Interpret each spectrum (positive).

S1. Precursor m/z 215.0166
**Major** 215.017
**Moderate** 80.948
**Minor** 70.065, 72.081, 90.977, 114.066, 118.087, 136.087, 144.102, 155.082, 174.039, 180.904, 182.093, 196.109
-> No confident match or formula. It comes off at 17 s.

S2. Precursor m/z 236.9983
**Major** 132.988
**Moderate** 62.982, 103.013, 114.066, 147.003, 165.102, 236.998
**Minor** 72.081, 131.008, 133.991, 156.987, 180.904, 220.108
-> No annotation. It comes off at 18 s.

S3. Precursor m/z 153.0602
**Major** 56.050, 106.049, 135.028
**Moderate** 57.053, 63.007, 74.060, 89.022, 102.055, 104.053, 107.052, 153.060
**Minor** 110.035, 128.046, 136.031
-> Tentative composition C5H6N5O+. What was isolated is the M+1 isotope of that ion. It comes off at 19 s.

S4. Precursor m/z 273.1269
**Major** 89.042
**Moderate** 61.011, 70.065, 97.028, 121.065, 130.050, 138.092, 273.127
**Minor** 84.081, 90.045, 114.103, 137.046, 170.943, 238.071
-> C12H21N2O3S+; most likely C12H20N2O3S as [M+H]+. No structure assigned. Estimated probability 0.73. It comes off at 21 s.

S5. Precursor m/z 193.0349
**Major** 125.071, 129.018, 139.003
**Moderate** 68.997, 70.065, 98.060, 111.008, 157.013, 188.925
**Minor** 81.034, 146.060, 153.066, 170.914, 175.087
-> Losses from the precursor: 2 H2O to 157.013, 3 H2O to 139.003, CH2O2 + H2O to 129.018. It comes off at 21 s.

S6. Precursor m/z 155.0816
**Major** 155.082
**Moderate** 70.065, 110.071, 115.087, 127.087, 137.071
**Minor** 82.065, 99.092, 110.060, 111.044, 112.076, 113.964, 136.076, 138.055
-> Losses from the precursor: NH3 to 138.055, H2O to 137.071, CO to 127.087, HNCO to 112.076. Likely Cyclo-prolylglycine, O=C1NCC(=O)N2CCCC12 or a close isomer (C7H10N2O2, [M+H]+). Class: Carboxylic acids and derivatives. Estimated probability 0.83. It comes off at 23 s.
Structure candidates for C7H10N2O2 [M+H]+, most likely first: Cyclo-prolylglycine, O=C1NCC(=O)N2CCCC12 (0.83); other (0.17)

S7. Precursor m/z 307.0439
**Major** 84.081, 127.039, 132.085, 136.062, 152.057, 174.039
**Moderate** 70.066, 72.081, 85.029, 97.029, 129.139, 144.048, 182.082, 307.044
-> Tentative composition C10H12KN4O5+. Another ion of the same compound would help confirm this. Estimated probability 0.51. It comes off at 23 s.

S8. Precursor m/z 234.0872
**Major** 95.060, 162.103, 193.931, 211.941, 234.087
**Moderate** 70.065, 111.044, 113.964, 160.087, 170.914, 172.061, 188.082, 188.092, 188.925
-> Losses from the precursor: CH2O2 to 188.082, C2H2O3 to 160.087. C11H12N3O3+; most likely C11H11N3O3 as [M+H]+. No structure assigned. Estimated probability 0.73. It comes off at 24 s.

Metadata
Species: Mus musculus
Acquired on: Q Exactive
Run details: blank injection
Run details: material: feces
Project: Mono-Colonized GF Reporter Mice
Keywords: Germ-free, Mouse
Accession: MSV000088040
